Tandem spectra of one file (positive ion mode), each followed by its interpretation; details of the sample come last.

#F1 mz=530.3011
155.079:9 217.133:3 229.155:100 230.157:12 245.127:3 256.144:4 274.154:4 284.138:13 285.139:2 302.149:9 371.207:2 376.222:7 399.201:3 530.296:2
Tentatively CCC(C)C(NC(=O)C1CCCN1C(=O)CNC(=O)C1CCCN1C(=O)C(N)Cc1ccccc1)C(=O)O or a related isomer (C27H39N5O6, [M+H]+). Class: Polypeptides. Estimated probability 0.52. Observed at 1.3 min.
Assigned peaks: 229.155 C11H21N2O3+; 256.144 C15H18N3O+; 274.154 C15H20N3O2+; 302.149 C16H20N3O3+; 530.296 precursor
Chance of each structure for C27H39N5O6 [M+H]+: 36% CCC(C)C(NC(=O)C1CCCN1C(=O)CNC(=O)C1CCCN1C(=O)C(N)Cc1ccccc1)C(=O)O; 8% CC(C)CC(NC(=O)C1CCCN1C(=O)CNC(=O)C1CCCN1C(=O)C(N)Cc1ccccc1)C(=O)O (in silico); 4% CCC(C)C(NC(=O)C1CCCN1C(=O)C(Cc1ccccc1)NC(=O)C1CCCN1C(=O)CN)C(=O)O; 52% not listed

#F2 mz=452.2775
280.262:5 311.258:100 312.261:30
The ion is C21H43NO7P+. Class: Glycerophospholipids. Estimated probability 0.99. Observed at 1.8 min.
Assigned peaks: 311.258 C19H35O3+ (loss of C2H8NO4P)

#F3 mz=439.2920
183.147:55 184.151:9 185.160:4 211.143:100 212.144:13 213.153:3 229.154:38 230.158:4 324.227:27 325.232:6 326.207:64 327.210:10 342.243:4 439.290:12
Ion C22H39N4O5+, likely [M+H]+ of C22H38N4O5; structure open. Observed at 1.3 min.

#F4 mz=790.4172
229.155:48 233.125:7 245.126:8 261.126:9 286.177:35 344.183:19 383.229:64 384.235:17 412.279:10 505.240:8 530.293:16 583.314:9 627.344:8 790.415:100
Tentatively CCC(C)C(NC(=O)C1CCCN1C(=O)CNC(=O)C1CCCN1C(=O)C(Cc1ccccc1)NC(=O)C1CCCN1C(=O)C(N)Cc1ccc(O)cc1)C(=O)O or a related isomer (C41H55N7O9, [M+H]+). Estimated probability 0.57. Observed at 1.4 min.
Assigned peaks: 229.155 C11H21N2O3+; 233.125 C8H17N4O4+; 261.126 C17H15N3+•; 344.183 C16H22N7O2+; 383.229 C18H31N4O5+; 384.235 C16H30N7O4+; 505.240 C23H33N6O7+; 530.293 C22H40N7O8+; 583.314 C31H43N4O7+; 790.415 precursor
Chance of each structure for C41H55N7O9 [M+H]+: 57% CCC(C)C(NC(=O)C1CCCN1C(=O)CNC(=O)C1CCCN1C(=O)C(Cc1ccccc1)NC(=O)C1CCCN1C(=O)C(N)Cc1ccc(O)cc1)C(=O)O; 3% CC(C)CC(NC(=O)C1CCCN1C(=O)CNC(=O)C1CCCN1C(=O)C(Cc1ccccc1)NC(=O)C1CCCN1C(=O)C(N)Cc1ccc(O)cc1)C(=O)O (in silico); 40% not listed

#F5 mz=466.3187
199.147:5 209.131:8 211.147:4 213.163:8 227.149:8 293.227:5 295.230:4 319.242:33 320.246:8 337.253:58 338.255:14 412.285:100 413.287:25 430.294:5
[M+H]+ of C26H43NO6; best candidate, uncertain: glycocholic acid, CC(CCC(=O)NCC(=O)O)C1CCC2C3C(O)CC4CC(O)CCC4(C)C3CC(O)C12C. Class: Steroids and steroid derivatives. Estimated probability 0.57. Observed at 1.4 min.
Assigned peaks: 199.147 C15H19+; 319.242 C24H31+ (loss of C2H13NO6); 337.253 C24H33O+ (loss of C2H11NO5); 412.285 C26H38NO3+ (loss of 3 H2O)
Chance of each structure for C26H43NO6 [M+H]+: 57% glycocholic acid, CC(CCC(=O)NCC(=O)O)C1CCC2C3C(O)CC4CC(O)CCC4(C)C3CC(O)C12C; 6% CC(CCC(=O)NCC(=O)O)C1CCC2C3(O)CCC4CC(O)CCC4(C)C3CC(O)C12C; 37% not listed

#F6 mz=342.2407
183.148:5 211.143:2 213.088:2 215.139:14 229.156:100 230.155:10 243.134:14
The ion is C17H32N3O4+. Observed at 1.2 min.

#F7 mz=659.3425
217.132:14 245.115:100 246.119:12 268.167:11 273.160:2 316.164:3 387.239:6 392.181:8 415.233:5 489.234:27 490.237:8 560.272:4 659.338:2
Likely CC(NC(=O)C(N)C(C)C)C(=O)N1CCCC1C(=O)NC(Cc1ccccc1)C(=O)N1CCCC1C(=O)NC(CCC(=O)O)C(=O)O or a close isomer (C32H46N6O9, [M+H]+). Class: Carboxylic acids and derivatives. Estimated probability 0.80. Observed at 1.2 min.
Assigned peaks: 217.132 C11H15N5+•; 245.115 C11H13N6O+; 268.167 C15H24O4+•; 392.181 C19H26N3O6+; 489.234 C24H33N4O7+ (loss of C8H14N2O2); 560.272 C27H38N5O8+ (loss of C5H9NO); 659.338 precursor
Chance of each structure for C32H46N6O9 [M+H]+: 80% CC(NC(=O)C(N)C(C)C)C(=O)N1CCCC1C(=O)NC(Cc1ccccc1)C(=O)N1CCCC1C(=O)NC(CCC(=O)O)C(=O)O; 20% not listed

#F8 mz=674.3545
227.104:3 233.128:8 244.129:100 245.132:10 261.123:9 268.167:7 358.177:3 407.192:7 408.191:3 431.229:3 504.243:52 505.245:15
Tentatively CC(N)C(=O)NC(C(=O)N1CCCC1C(=O)NC(Cc1ccc(O)cc1)C(=O)N1CCCC1C(=O)NC(CCC(N)=O)C(=O)O)C(C)C or a related isomer (C32H47N7O9, [M+H]+). Estimated probability 0.52. Observed at 0.7 min.
Assigned peaks: 233.128 C13H17N2O2+; 244.129 C10H18N3O4+; 261.123 C14H17N2O3+; 407.192 C19H27N4O6+
Chance of each structure for C32H47N7O9 [M+H]+: 31% CC(N)C(=O)NC(C(=O)N1CCCC1C(=O)NC(Cc1ccc(O)cc1)C(=O)N1CCCC1C(=O)NC(CCC(N)=O)C(=O)O)C(C)C; 69% not listed

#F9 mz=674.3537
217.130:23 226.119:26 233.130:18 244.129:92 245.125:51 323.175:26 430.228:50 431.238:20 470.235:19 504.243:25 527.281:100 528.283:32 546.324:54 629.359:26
Ion C32H48N7O9+, likely [M+H]+ of C32H47N7O9; structure open. This scan alone may not settle the call. Estimated probability 0.93. Observed at 1.2 min.
Assigned peaks: 217.130 C8H17N4O3+; 226.119 C10H16N3O3+; 244.129 C10H18N3O4+; 245.125 C9H17N4O4+; 323.175 C20H23N2O2+; 430.228 C18H32N5O7+; 431.238 C20H35N2O8+; 470.235 C19H32N7O7+
Chance of each structure for C32H47N7O9 [M+H]+: 46% CC(N)C(=O)NC(C(=O)N1CCCC1C(=O)NC(Cc1ccc(O)cc1)C(=O)N1CCCC1C(=O)NC(CCC(N)=O)C(=O)O)C(C)C; 54% not listed

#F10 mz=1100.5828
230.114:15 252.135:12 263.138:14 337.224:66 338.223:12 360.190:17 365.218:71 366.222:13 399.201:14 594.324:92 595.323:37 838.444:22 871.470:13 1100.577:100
The ion is C55H78N11O13+. Class: Carboxylic acids and derivatives. Estimated probability 0.98. Observed at 1.3 min.
Assigned peaks: 252.135 C12H18N3O3+; 337.224 C17H29N4O3+; 338.223 C21H28N3O+; 360.190 C15H22N9O2+; 1100.577 precursor

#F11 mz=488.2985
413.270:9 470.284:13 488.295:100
The ion is C26H43NNaO6+. Observed at 1.6 min.

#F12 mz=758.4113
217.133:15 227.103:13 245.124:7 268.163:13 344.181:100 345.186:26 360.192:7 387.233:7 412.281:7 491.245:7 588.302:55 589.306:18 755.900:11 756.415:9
Ion C37H56N7O10+, likely [M+H]+ of C37H55N7O10; structure open. Class: Carboxylic acids and derivatives. Estimated probability 0.85. Observed at 1.4 min.
Assigned peaks: 217.133 C11H15N5+•; 245.124 C9H17N4O4+; 344.181 C15H26N3O6+; 360.192 C19H26N3O4+; 387.233 C15H35N2O9+; 491.245 C19H35N6O9+; 588.302 C29H42N5O8+ (loss of C8H14N2O2)
Chance of each structure for C37H55N7O10 [M+H]+: 22% CC(NC(=O)C(N)C(C)C)C(=O)N1CCCC1C(=O)NC(Cc1ccccc1)C(=O)N1CCCC1C(=O)NC(CCC(=O)O)C(=O)NC(C(=O)O)C(C)C (in silico); 78% not listed

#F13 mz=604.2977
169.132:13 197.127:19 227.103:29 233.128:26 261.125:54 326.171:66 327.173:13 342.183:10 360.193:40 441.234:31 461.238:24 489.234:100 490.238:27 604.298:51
Likely beta-casochemotide-1, CC(C)C(NC(=O)C1CCCN1C(=O)C(N)Cc1ccc(O)cc1)C(=O)NC(CCC(=O)O)C(=O)N1CCCC1C(=O)O or a close isomer (C29H41N5O9, [M+H]+). Class: Polypeptides. Estimated probability 0.73. Observed at 1.2 min.
Assigned peaks: 197.127 C8H15N5O+•; 227.103 C10H15N2O4+; 326.171 C15H24N3O5+; 360.193 C19H26N3O4+; 441.234 C20H33N4O7+ (loss of C9H9NO2); 461.238 C23H33N4O6+ (loss of C6H9NO3); 489.234 C24H33N4O7+ (loss of C5H9NO2); 604.298 precursor
Chance of each structure for C29H41N5O9 [M+H]+: 73% beta-casochemotide-1, CC(C)C(NC(=O)C1CCCN1C(=O)C(N)Cc1ccc(O)cc1)C(=O)NC(CCC(=O)O)C(=O)N1CCCC1C(=O)O; 27% not listed

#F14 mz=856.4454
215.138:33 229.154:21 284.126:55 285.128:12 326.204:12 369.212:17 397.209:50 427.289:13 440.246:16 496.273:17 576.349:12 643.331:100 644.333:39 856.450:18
Ion C37H62N9O14+, likely [M+H]+ of C37H61N9O14; structure open. Class: Carboxylic acids and derivatives. Estimated probability 0.78. Observed at 1.2 min.
Assigned peaks: 215.138 C10H19N2O3+; 229.154 C11H21N2O3+; 284.126 C13H14N7O+; 440.246 C15H34N7O8+; 496.273 C18H38N7O9+; 856.450 precursor
Chance of each structure for C37H61N9O14 [M+H]+: 7% CCC(C)C(NC(=O)C(CCC(=O)O)NC(=O)CNC(=O)C1CCCN1C(=O)C(NC(=O)C(N)CC(N)=O)C(C)C)C(=O)NC(C(=O)NC(CCC(=O)O)C(=O)O)C(C)C (in silico); 4% CC(C)CC(NC(=O)C(CCC(=O)O)NC(=O)CNC(=O)C1CCCN1C(=O)C(NC(=O)C(N)CC(N)=O)C(C)C)C(=O)NC(C(=O)NC(CCC(=O)O)C(=O)O)C(C)C (in silico); 89% not listed

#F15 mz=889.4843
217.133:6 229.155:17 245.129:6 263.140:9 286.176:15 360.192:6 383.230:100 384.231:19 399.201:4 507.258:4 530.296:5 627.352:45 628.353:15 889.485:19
Tentatively CCC(C)C(NC(=O)C1CCCN1C(=O)CNC(=O)C1CCCN1C(=O)C(Cc1ccccc1)NC(=O)C1CCCN1C(=O)C(Cc1ccc(O)cc1)NC(=O)C(N)C(C)C)C(=O)O or a related isomer (C46H64N8O10, [M+H]+). Class: Carboxylic acids and derivatives. Estimated probability 0.51. Observed at 1.4 min.
Assigned peaks: 217.133 C13H17N2O+; 229.155 C11H21N2O3+; 245.129 C14H17N2O2+; 263.140 C14H19N2O3+; 286.176 C13H24N3O4+; 360.192 C19H26N3O4+; 383.230 C19H27N8O+; 399.201 C20H31O8+; 889.485 precursor
Chance of each structure for C46H64N8O10 [M+H]+: 38% CCC(C)C(NC(=O)C1CCCN1C(=O)CNC(=O)C1CCCN1C(=O)C(Cc1ccccc1)NC(=O)C1CCCN1C(=O)C(Cc1ccc(O)cc1)NC(=O)C(N)C(C)C)C(=O)O; 62% not listed

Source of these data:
Organism or sample type: Pseudomonas
Mass spectrometer: Bruker micrOTOF-QII
Preparation in this study: LC-MS/MS on a Bruker micrOTOF-QII; data converted to mzXML after lockmass calibration.
Method: Bruker micrOTOF-QII LC-MS/MS
Data set: Large Pseudomonas v2
Repository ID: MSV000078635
